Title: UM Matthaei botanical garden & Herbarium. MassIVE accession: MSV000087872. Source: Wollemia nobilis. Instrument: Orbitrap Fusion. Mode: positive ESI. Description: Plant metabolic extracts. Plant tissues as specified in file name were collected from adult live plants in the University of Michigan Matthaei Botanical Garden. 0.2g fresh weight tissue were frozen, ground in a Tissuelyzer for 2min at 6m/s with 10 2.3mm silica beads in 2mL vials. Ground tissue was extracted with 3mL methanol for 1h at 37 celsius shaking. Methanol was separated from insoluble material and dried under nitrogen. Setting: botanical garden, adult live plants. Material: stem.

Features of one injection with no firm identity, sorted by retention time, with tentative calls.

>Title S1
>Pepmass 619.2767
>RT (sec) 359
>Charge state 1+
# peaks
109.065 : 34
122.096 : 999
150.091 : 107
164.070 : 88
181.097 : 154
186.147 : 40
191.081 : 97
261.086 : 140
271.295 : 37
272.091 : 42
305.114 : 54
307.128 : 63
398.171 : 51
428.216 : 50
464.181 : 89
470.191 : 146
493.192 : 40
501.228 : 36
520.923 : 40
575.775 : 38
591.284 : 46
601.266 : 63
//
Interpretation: Ion C33H39N4O8+, likely [M+H]+ of C33H38N4O8; structure open. Estimated probability 0.75.
Assigned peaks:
- 601.266 C33H37N4O7+ (H2O lost)
- 470.191 C24H28N3O7+ (C9H11NO lost)
- 464.181 C25H26N3O6+ (C8H13NO2 lost)
- 428.216 C23H30N3O5+ (C10H9NO3 lost)
- 398.171 C21H24N3O5+
- 307.128 C15H19N2O5+
- 305.114 C15H17N2O5+
- 272.091 C15H14NO4+
- 261.086 C13H13N2O4+
- 191.081 C10H11N2O2+
- 181.097 C9H13N2O2+
- 164.070 C9H10NO2+
- 150.091 C9H12NO+
- 122.096 C8H12N+

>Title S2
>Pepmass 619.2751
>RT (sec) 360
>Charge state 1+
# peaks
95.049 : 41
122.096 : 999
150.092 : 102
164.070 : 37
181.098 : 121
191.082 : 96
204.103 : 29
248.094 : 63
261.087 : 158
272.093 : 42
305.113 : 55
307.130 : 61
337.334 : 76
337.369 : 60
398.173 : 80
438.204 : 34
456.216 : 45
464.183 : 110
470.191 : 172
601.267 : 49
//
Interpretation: Ion C33H39N4O8+, likely [M+H]+ of C33H38N4O8; structure open. Estimated probability 0.76.
Assigned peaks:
- 601.267 C33H37N4O7+ (H2O lost)
- 470.191 C24H28N3O7+ (C9H11NO lost)
- 456.216 C29H30NO4+ (C4H9N3O4 lost)
- 307.130 C15H19N2O5+
- 305.113 C15H17N2O5+
- 261.087 C13H13N2O4+
- 191.082 C10H11N2O2+
- 181.098 C9H13N2O2+
- 150.092 C9H12NO+
- 122.096 C8H12N+
- 95.049 C6H7O+

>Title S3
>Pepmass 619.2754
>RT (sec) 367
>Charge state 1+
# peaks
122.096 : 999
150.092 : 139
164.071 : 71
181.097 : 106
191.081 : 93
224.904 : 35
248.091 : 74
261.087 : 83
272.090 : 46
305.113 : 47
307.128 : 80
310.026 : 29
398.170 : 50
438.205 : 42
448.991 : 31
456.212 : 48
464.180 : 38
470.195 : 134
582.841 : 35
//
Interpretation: Ion C33H39N4O8+, likely [M+H]+ of C33H38N4O8; structure open. Estimated probability 0.75.
Assigned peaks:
- 470.195 C29H28NO5+ (C4H11N3O3 lost)
- 456.212 C24H30N3O6+ (C9H9NO2 lost)
- 398.170 C21H24N3O5+
- 307.128 C15H19N2O5+
- 305.113 C15H17N2O5+
- 272.090 C15H14NO4+
- 261.087 C13H13N2O4+
- 248.091 C13H14NO4+
- 191.081 C10H11N2O2+
- 181.097 C9H13N2O2+
- 164.071 C9H10NO2+
- 150.092 C9H12NO+
- 122.096 C8H12N+

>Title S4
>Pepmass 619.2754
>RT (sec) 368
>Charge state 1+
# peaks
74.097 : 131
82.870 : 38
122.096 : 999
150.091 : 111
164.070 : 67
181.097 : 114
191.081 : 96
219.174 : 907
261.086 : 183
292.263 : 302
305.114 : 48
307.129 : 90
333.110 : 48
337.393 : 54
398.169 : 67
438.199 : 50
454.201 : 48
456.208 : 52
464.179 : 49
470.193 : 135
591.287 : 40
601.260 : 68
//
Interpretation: Ion C33H39N4O8+, likely [M+H]+ of C33H38N4O8; structure open. This scan alone may not settle the call. Estimated probability 0.72.
Assigned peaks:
- 470.193 C24H28N3O7+ (C9H11NO lost)
- 464.179 C25H26N3O6+ (C8H13NO2 lost)
- 456.208 C31H26N3O+ (C2H13NO7 lost)
- 454.201 C29H28NO4+ (C4H11N3O4 lost)
- 398.169 C21H24N3O5+
- 307.129 C15H19N2O5+
- 305.114 C15H17N2O5+
- 261.086 C13H13N2O4+
- 219.174 C15H23O+
- 191.081 C10H11N2O2+
- 181.097 C9H13N2O2+
- 164.070 C9H10NO2+
- 150.091 C9H12NO+
- 122.096 C8H12N+
- 74.097 C4H12N+

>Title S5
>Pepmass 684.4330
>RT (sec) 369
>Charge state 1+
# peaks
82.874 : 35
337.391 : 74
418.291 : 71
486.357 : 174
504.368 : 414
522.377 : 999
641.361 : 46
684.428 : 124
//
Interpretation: Ranked ion formulas (unconfirmed): C36H62NO11+ 0.14. Neutral losses: C6H12O6 to 504.368.

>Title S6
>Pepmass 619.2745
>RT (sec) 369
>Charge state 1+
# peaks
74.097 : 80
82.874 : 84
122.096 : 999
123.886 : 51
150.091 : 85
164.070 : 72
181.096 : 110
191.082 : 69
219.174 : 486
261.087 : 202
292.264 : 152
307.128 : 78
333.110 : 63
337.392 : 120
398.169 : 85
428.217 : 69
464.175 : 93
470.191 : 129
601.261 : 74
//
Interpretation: Ion C33H39N4O8+, likely [M+H]+ of C33H38N4O8; structure open. This scan alone may not settle the call. Estimated probability 0.72.
Assigned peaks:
- 470.191 C24H28N3O7+ (C9H11NO lost)
- 428.217 C23H30N3O5+ (C10H9NO3 lost)
- 398.169 C21H24N3O5+
- 307.128 C15H19N2O5+
- 261.087 C13H13N2O4+
- 219.174 C15H23O+
- 191.082 C10H11N2O2+
- 181.096 C9H13N2O2+
- 164.070 C9H10NO2+
- 150.091 C9H12NO+
- 122.096 C8H12N+
- 74.097 C4H12N+

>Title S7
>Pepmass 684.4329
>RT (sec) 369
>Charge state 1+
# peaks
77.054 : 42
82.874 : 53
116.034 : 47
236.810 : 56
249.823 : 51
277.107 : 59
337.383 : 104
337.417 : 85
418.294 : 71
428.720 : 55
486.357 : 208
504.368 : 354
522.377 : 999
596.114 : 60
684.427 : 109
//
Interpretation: Ranked ion formulas (unconfirmed): C36H62NO11+ 0.30. Neutral losses: C6H10O5 to 522.377, C6H12O6 to 504.368.

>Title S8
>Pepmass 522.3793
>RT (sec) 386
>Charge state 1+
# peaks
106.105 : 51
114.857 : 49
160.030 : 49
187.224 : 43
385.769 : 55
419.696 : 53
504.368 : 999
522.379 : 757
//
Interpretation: Ion formula probably C30H52NO6+. Estimated probability 0.76.
Candidates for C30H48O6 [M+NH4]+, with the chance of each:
- 0.12 CC12CCC(C(C)(C)O)(OCC34CCC56CC57CCC(O)C(C)(C)C7CCC6C3(C)C(O)C(O)C14)O2
- 0.04 CC1C(O)C2OC3(OC2C(C)(C)O)C1C1(C)CCC24CC25CCC(O)C(C)(C)C5CCC4C1(C)C3O
- 0.03 CC1CC2OC3(CC4(C)C5C(O)C(O)C6C(C)(C)C(O)CCC67CC57CCC4(C)C13)OC2C(C)(C)O
- 0.81 other
Assigned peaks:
- 522.379 C30H52NO6+ precursor
- 504.368 C30H50NO5+ (H2O lost)

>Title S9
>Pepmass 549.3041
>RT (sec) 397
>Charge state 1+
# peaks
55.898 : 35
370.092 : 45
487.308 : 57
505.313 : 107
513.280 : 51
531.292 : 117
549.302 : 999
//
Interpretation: Ion formula probably C28H46NaO9+. Estimated probability 0.68.
Assigned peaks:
- 549.302 C28H46NaO9+ precursor
- 531.292 C28H44NaO8+ (H2O lost)
- 505.313 C27H46NaO7+ (CO2 lost)

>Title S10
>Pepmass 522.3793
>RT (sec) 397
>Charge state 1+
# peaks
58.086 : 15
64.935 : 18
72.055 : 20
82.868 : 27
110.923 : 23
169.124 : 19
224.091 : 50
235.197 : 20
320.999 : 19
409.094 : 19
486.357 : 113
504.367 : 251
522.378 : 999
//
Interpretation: Ion formula probably C30H52NO6+. Estimated probability 0.86.
Assigned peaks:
- 522.378 C30H52NO6+ precursor
- 504.367 C30H50NO5+ (H2O lost)
- 486.357 C30H48NO4+ (2 H2O lost)
- 224.091 C11H14NO4+

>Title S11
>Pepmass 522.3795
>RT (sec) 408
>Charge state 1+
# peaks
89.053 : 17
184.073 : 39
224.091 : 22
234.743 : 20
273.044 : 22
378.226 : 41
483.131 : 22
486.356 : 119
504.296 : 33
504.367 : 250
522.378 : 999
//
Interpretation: Ion formula probably C30H52NO6+. This scan alone may not settle the call. Estimated probability 0.78.
Candidates, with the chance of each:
- 0.14 CC12CCC(C(C)(C)O)(OCC34CCC56CC57CCC(O)C(C)(C)C7CCC6C3(C)C(O)C(O)C14)O2 as [M+NH4]+
- 0.03 CC(CCC(=O)OCCN1CCOCC1)C1CCC2C3C(O)CC4CC(O)CCC4(C)C3CC(O)C12C as [M+H]+
- 0.83 other
Assigned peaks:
- 522.378 C30H52NO6+ precursor
- 504.367 C30H50NO5+ (H2O lost)
- 486.356 C30H48NO4+ (2 H2O lost)
- 378.226 C21H32NO5+ (C9H20O lost)
- 224.091 C11H14NO4+
- 184.073 C9H12O4+•

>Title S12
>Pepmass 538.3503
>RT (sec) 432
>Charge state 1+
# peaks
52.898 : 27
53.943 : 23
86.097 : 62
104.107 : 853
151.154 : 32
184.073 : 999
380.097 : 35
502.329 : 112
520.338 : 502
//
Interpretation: Likely the lipid LPC 18:1;O (C26H52NO8P, [M+H]+). Estimated probability 0.90.
Assigned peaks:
- 520.338 C26H51NO7P+ (H2O lost)
- 502.329 C26H49NO6P+ (2 H2O lost)
- 184.073 C5H15NO4P+
- 104.107 C5H14NO+
- 86.097 C5H12N+

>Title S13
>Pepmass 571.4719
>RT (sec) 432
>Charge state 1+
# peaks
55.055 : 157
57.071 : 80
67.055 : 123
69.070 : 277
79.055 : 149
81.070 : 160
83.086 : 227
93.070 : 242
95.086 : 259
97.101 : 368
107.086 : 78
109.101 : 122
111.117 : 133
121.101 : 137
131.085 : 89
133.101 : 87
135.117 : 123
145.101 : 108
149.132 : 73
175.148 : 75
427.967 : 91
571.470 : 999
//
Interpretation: Ion formula probably C37H63O4+.
Assigned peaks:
- 571.470 C37H63O4+ precursor
- 175.148 C13H19+
- 149.132 C11H17+
- 145.101 C11H13+
- 135.117 C10H15+
- 133.101 C10H13+
- 131.085 C10H11+
- 121.101 C9H13+
- 111.117 C8H15+
- 109.101 C8H13+
- 107.086 C8H11+
- 97.101 C7H13+
- 95.086 C7H11+
- 93.070 C7H9+
- 83.086 C6H11+
- 81.070 C6H9+
- 79.055 C6H7+
- 69.070 C5H9+
- 67.055 C5H7+
- 57.071 C4H9+
- 55.055 C4H7+

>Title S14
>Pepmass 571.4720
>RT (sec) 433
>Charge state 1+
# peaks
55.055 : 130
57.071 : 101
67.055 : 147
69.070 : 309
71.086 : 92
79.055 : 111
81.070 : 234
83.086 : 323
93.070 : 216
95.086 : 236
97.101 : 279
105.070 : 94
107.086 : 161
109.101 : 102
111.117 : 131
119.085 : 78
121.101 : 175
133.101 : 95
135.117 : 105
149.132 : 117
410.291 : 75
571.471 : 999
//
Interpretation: Ion formula probably C37H63O4+.
Assigned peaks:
- 571.471 C37H63O4+ precursor
- 149.132 C11H17+
- 135.117 C10H15+
- 133.101 C10H13+
- 121.101 C9H13+
- 119.085 C9H11+
- 111.117 C8H15+
- 109.101 C8H13+
- 107.086 C8H11+
- 105.070 C8H9+
- 97.101 C7H13+
- 95.086 C7H11+
- 93.070 C7H9+
- 83.086 C6H11+
- 81.070 C6H9+
- 79.055 C6H7+
- 71.086 C5H11+
- 69.070 C5H9+
- 67.055 C5H7+
- 57.071 C4H9+
- 55.055 C4H7+

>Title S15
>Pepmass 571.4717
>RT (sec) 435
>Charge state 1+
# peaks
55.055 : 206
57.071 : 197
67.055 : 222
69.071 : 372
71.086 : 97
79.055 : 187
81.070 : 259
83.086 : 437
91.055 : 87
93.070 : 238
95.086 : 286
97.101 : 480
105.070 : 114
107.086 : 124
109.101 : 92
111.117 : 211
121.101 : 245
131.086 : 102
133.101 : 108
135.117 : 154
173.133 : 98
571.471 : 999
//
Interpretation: Ion formula probably C37H63O4+.
Assigned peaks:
- 571.471 C37H63O4+ precursor
- 173.133 C13H17+
- 135.117 C10H15+
- 133.101 C10H13+
- 131.086 C10H11+
- 121.101 C9H13+
- 111.117 C8H15+
- 109.101 C8H13+
- 107.086 C8H11+
- 105.070 C8H9+
- 97.101 C7H13+
- 95.086 C7H11+
- 93.070 C7H9+
- 91.055 C7H7+
- 83.086 C6H11+
- 81.070 C6H9+
- 79.055 C6H7+
- 71.086 C5H11+
- 69.071 C5H9+
- 67.055 C5H7+
- 57.071 C4H9+
- 55.055 C4H7+

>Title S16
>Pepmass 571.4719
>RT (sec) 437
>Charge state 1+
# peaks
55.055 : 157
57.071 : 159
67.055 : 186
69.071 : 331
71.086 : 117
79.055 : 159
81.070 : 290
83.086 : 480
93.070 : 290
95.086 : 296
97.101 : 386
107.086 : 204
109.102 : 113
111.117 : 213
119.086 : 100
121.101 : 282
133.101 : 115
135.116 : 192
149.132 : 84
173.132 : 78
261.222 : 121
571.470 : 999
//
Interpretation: Ion formula probably C37H63O4+.
Assigned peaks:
- 571.470 C37H63O4+ precursor
- 173.132 C13H17+
- 149.132 C11H17+
- 135.116 C10H15+
- 133.101 C10H13+
- 121.101 C9H13+
- 119.086 C9H11+
- 111.117 C8H15+
- 109.102 C8H13+
- 107.086 C8H11+
- 97.101 C7H13+
- 95.086 C7H11+
- 93.070 C7H9+
- 83.086 C6H11+
- 81.070 C6H9+
- 79.055 C6H7+
- 71.086 C5H11+
- 69.071 C5H9+
- 67.055 C5H7+
- 57.071 C4H9+
- 55.055 C4H7+

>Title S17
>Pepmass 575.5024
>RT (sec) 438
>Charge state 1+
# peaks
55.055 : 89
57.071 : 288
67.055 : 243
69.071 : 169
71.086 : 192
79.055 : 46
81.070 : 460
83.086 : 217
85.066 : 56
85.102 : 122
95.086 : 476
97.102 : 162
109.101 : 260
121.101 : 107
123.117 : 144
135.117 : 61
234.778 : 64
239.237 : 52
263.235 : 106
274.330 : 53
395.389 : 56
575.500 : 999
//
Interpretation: Ion C37H67O4+, likely [M+H-H2O]+ of C37H68O5; structure open. Estimated probability 0.82.
Assigned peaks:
- 575.500 C37H67O4+ precursor
- 395.389 C26H51O2+ (C11H16O2 lost)
- 239.237 C16H31O+
- 135.117 C10H15+
- 123.117 C9H15+
- 121.101 C9H13+
- 109.101 C8H13+
- 97.102 C7H13+
- 95.086 C7H11+
- 85.102 C6H13+
- 83.086 C6H11+
- 81.070 C6H9+
- 79.055 C6H7+
- 71.086 C5H11+
- 69.071 C5H9+
- 67.055 C5H7+
- 57.071 C4H9+
- 55.055 C4H7+

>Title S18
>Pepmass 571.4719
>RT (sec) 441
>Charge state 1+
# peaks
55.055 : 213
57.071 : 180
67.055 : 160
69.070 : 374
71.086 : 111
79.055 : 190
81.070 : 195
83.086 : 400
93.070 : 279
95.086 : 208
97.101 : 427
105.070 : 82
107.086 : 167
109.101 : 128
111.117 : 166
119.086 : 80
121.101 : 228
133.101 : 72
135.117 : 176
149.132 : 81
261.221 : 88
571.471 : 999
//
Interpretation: Ion formula probably C37H63O4+.
Assigned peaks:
- 571.471 C37H63O4+ precursor
- 261.221 C18H29O+
- 149.132 C11H17+
- 135.117 C10H15+
- 133.101 C10H13+
- 121.101 C9H13+
- 119.086 C9H11+
- 111.117 C8H15+
- 109.101 C8H13+
- 107.086 C8H11+
- 105.070 C8H9+
- 97.101 C7H13+
- 95.086 C7H11+
- 93.070 C7H9+
- 83.086 C6H11+
- 81.070 C6H9+
- 79.055 C6H7+
- 71.086 C5H11+
- 69.070 C5H9+
- 67.055 C5H7+
- 57.071 C4H9+
- 55.055 C4H7+

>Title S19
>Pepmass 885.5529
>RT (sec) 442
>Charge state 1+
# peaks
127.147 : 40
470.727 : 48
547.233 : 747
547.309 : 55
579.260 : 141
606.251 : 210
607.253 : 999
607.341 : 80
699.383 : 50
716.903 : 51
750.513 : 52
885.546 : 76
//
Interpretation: Tentatively Pheophytin-b, C=Cc1c(C)c2cc3nc(c4c5[nH]c(cc6nc(cc1[nH]2)C(C=O)=C6CC)c(C)c5C(=O)C4C(=O)OC)C(CCC(=O)OCC=C(C)CCCC(C)CCCC(C)CCCC(C)C)C3C or a related isomer (C55H72N4O6, [M+H]+). Class: Tetrapyrroles and derivatives. Estimated probability 0.65.
Candidates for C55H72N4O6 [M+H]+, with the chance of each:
- 0.65 Pheophytin-b, C=Cc1c(C)c2cc3nc(c4c5[nH]c(cc6nc(cc1[nH]2)C(C=O)=C6CC)c(C)c5C(=O)C4C(=O)OC)C(CCC(=O)OCC=C(C)CCCC(C)CCCC(C)CCCC(C)C)C3C
- 0.35 other
Assigned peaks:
- 885.546 C55H73N4O6+ precursor
- 607.253 C35H35N4O6+
- 579.260 C34H35N4O5+
- 547.233 C33H31N4O4+
- 127.147 C9H19+

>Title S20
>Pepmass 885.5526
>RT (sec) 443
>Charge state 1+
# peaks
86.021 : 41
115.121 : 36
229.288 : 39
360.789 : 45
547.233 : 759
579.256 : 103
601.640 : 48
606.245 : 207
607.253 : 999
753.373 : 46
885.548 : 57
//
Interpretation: Tentatively Pheophytin-b, C=Cc1c(C)c2cc3nc(c4c5[nH]c(cc6nc(cc1[nH]2)C(C=O)=C6CC)c(C)c5C(=O)C4C(=O)OC)C(CCC(=O)OCC=C(C)CCCC(C)CCCC(C)CCCC(C)C)C3C or a related isomer (C55H72N4O6, [M+H]+). Class: Tetrapyrroles and derivatives. Estimated probability 0.65.
Candidates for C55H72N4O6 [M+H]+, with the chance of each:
- 0.65 Pheophytin-b, C=Cc1c(C)c2cc3nc(c4c5[nH]c(cc6nc(cc1[nH]2)C(C=O)=C6CC)c(C)c5C(=O)C4C(=O)OC)C(CCC(=O)OCC=C(C)CCCC(C)CCCC(C)CCCC(C)C)C3C
- 0.35 other
Assigned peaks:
- 885.548 C55H73N4O6+ precursor
- 607.253 C35H35N4O6+
- 606.245 C35H34N4O6+•
- 547.233 C33H31N4O4+

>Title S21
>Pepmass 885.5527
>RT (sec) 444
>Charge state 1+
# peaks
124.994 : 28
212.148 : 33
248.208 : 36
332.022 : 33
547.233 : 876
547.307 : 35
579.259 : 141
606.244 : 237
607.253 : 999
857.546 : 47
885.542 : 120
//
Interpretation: Tentatively Pheophytin-b, C=Cc1c(C)c2cc3nc(c4c5[nH]c(cc6nc(cc1[nH]2)C(C=O)=C6CC)c(C)c5C(=O)C4C(=O)OC)C(CCC(=O)OCC=C(C)CCCC(C)CCCC(C)CCCC(C)C)C3C or a related isomer (C55H72N4O6, [M+H]+). Class: Tetrapyrroles and derivatives. Estimated probability 0.66.
Candidates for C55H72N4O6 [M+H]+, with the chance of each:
- 0.66 Pheophytin-b, C=Cc1c(C)c2cc3nc(c4c5[nH]c(cc6nc(cc1[nH]2)C(C=O)=C6CC)c(C)c5C(=O)C4C(=O)OC)C(CCC(=O)OCC=C(C)CCCC(C)CCCC(C)CCCC(C)C)C3C
- 0.34 other
Assigned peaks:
- 885.542 C55H73N4O6+ precursor
- 607.253 C35H35N4O6+
- 606.244 C35H34N4O6+•
- 579.259 C34H35N4O5+
- 547.233 C33H31N4O4+

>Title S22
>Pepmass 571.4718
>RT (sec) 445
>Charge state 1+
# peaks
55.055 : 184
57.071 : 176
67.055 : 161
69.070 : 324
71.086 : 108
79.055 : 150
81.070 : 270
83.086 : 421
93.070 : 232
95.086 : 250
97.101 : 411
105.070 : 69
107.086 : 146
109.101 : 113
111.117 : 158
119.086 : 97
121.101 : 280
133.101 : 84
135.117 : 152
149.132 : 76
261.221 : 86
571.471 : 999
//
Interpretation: Ion formula probably C37H63O4+.
Assigned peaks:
- 571.471 C37H63O4+ precursor
- 261.221 C18H29O+
- 149.132 C11H17+
- 135.117 C10H15+
- 133.101 C10H13+
- 121.101 C9H13+
- 119.086 C9H11+
- 111.117 C8H15+
- 109.101 C8H13+
- 107.086 C8H11+
- 105.070 C8H9+
- 97.101 C7H13+
- 95.086 C7H11+
- 93.070 C7H9+
- 83.086 C6H11+
- 81.070 C6H9+
- 79.055 C6H7+
- 71.086 C5H11+
- 69.070 C5H9+
- 67.055 C5H7+
- 57.071 C4H9+
- 55.055 C4H7+
